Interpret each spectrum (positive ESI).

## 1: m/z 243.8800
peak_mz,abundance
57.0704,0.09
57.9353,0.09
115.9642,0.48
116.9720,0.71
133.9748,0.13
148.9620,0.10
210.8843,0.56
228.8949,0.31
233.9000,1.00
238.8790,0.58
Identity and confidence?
Likely inorganic or metal-containing ion. Confidence 0.80. Observed at 14.0 min.

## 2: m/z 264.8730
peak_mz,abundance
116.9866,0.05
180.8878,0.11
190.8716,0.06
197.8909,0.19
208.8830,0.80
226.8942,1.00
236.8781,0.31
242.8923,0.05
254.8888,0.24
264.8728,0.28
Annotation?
Likely inorganic or metal-containing ion. Confidence 0.80. Observed at 14.6 min.

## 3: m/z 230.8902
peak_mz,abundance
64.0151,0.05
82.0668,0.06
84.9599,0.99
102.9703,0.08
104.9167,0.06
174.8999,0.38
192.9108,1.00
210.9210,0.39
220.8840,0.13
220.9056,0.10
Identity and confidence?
Likely inorganic or metal-containing ion. Confidence 0.80. Observed at 7.2 min.

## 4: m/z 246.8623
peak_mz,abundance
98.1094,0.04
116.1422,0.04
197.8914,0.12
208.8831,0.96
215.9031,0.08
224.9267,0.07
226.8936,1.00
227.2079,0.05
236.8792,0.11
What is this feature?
Likely inorganic or metal-containing ion. Confidence 0.80. Observed at 15.1 min.

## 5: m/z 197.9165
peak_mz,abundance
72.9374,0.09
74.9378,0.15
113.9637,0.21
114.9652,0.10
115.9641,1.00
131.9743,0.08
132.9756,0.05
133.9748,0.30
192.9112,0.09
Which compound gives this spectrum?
Likely inorganic or metal-containing ion. Confidence 0.80. Observed at 14.1 min.

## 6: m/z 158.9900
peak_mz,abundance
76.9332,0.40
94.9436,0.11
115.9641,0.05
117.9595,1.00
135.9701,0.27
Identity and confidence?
Likely inorganic or metal-containing ion. Confidence 0.80. Observed at 13.9 min.

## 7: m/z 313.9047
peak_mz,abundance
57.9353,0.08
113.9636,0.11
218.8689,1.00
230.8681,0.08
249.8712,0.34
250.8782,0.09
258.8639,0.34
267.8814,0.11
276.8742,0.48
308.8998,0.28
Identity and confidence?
Likely inorganic or metal-containing ion. Confidence 0.80. Observed at 13.9 min.

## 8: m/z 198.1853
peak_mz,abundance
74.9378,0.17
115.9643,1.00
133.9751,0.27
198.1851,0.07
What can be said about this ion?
Ion formula probably C12H24NO+. This spectrum alone may not be enough to confirm it. Some main peaks are unassigned, so the spectrum may be mixed. Observed at 10.5 min.

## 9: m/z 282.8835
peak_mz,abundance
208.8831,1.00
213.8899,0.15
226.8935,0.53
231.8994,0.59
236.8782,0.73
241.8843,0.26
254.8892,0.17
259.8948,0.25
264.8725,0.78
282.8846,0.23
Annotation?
Likely inorganic or metal-containing ion. Confidence 0.80. Observed at 14.7 min.

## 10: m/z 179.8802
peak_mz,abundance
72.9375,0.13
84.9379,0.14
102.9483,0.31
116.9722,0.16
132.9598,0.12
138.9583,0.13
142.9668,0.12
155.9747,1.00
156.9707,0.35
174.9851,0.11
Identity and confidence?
Likely inorganic or metal-containing ion. Confidence 0.80. Observed at 15.1 min.

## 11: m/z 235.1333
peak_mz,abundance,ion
57.0705,0.12,C4H9+
60.9804,0.04,
79.0166,0.04,
82.1000,0.04,
118.8655,0.06,
179.0707,0.08,C10H11O3+
235.1334,1.00,C14H19O3+ precursor
What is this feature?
Ion formula probably C14H19O3+. Confidence 0.73. Observed at 10.4 min.

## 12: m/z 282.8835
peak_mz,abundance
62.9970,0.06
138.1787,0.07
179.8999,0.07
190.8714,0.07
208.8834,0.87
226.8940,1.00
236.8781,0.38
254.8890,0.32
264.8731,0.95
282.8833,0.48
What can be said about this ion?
Likely inorganic or metal-containing ion. Confidence 0.80. Observed at 7.1 min.

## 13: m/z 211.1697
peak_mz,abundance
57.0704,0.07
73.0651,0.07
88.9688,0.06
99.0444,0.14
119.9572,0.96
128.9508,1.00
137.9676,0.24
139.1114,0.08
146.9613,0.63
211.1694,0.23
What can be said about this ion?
Likely inorganic or metal-containing ion. Confidence 0.80. Observed at 10.5 min.

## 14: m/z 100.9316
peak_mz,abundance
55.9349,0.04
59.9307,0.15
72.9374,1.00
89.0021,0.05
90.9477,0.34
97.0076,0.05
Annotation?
Likely inorganic or metal-containing ion. Confidence 0.80. Observed at 6.8 min.

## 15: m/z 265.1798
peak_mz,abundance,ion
57.0342,0.23,C3H5O+
57.0705,0.74,C4H9+
69.0700,0.09,C5H9+
81.0700,0.11,C6H9+
95.0856,0.11,C7H11+
131.0340,0.12,
191.1065,0.10,C12H15O2+
219.8752,0.09,
242.8936,0.13,
265.1807,1.00,C16H25O3+ precursor
Annotation?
Ion formula probably C16H25O3+. Confidence 0.88. Observed at 10.4 min.

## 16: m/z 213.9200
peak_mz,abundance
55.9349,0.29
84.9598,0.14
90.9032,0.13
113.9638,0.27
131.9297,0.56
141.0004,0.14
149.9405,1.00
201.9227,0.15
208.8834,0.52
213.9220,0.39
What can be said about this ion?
Likely inorganic or metal-containing ion. Confidence 0.80. Observed at 14.5 min.

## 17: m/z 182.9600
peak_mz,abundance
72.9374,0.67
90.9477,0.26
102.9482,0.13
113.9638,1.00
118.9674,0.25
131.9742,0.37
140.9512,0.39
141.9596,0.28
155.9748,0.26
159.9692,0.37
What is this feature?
Likely inorganic or metal-containing ion. Confidence 0.80. Observed at 14.7 min.

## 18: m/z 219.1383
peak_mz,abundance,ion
57.0704,0.03,C4H9+
121.1013,0.03,C9H13+
133.1020,0.04,C10H13+
136.9636,0.09,
137.9234,0.03,
154.9739,0.23,
155.9343,0.04,
163.0755,0.21,C10H11O2+
173.1326,0.08,C13H17+
219.1384,1.00,C14H19O2+ precursor
What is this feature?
Ion formula probably C14H19O2+. This spectrum alone may not be enough to confirm it. Confidence 0.77. Observed at 10.4 min.

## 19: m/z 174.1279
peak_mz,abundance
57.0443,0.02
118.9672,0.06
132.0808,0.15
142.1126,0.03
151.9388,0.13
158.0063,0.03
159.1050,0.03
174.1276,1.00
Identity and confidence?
C12H16N+; most likely C12H15N as [M+H]+. No structure assigned. Observed at 10.8 min.

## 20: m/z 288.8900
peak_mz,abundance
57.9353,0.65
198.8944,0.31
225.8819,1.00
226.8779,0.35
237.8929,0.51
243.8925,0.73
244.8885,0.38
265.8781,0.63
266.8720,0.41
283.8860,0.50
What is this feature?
Likely inorganic or metal-containing ion. Confidence 0.80. Observed at 14.0 min.

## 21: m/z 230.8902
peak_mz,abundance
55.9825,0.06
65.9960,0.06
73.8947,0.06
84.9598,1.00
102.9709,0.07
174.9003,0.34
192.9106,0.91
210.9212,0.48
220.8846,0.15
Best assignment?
Likely inorganic or metal-containing ion. Confidence 0.80. Observed at 15.2 min.

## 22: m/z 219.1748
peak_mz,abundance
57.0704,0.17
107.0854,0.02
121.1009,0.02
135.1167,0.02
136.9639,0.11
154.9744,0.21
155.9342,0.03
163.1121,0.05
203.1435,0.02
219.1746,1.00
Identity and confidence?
C15H23O+; most likely C15H22O as [M+H]+. No structure assigned. Observed at 10.6 min.

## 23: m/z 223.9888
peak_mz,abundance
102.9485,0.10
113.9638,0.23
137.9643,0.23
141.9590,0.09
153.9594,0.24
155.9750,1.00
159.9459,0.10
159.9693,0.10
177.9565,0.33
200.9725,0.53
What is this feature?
Likely inorganic or metal-containing ion. Confidence 0.80. Observed at 10.5 min.

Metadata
Acquired on: Q Exactive
Study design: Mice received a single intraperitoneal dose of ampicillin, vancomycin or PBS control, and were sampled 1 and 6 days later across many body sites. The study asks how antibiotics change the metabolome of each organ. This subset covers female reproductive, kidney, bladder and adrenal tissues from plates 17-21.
Run type: blank
Method: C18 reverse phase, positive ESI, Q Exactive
Data set: ABX 3D Mouse Plates 17-21
Keywords: Antibiotics, mouse models
